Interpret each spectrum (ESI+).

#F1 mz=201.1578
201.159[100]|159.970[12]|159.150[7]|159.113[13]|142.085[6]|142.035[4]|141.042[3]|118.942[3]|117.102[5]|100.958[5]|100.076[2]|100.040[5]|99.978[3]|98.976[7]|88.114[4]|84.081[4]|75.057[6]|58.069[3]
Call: Neutral losses: C3H9N to 142.085. Low-mass fragments fit 159.150 C8H19N2O+. Retention time: 13.9 min.

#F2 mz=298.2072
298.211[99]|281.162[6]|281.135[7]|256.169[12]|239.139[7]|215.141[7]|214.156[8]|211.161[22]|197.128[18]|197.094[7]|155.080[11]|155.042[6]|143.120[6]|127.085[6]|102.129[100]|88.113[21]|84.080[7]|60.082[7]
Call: Low-mass fragments fit 102.129 C6H16N+, 88.113 C5H14N+. Retention time: 14.9 min.

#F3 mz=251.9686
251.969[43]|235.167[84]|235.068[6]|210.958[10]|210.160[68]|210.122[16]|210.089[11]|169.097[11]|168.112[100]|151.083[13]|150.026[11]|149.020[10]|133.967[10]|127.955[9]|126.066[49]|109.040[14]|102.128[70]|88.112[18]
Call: No confident match or formula. Retention time: 17.3 min.

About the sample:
Organism: Homo sapiens
Material: plasma
Clinical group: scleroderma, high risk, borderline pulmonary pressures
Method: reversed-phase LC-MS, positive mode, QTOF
Treatment: rest
Project: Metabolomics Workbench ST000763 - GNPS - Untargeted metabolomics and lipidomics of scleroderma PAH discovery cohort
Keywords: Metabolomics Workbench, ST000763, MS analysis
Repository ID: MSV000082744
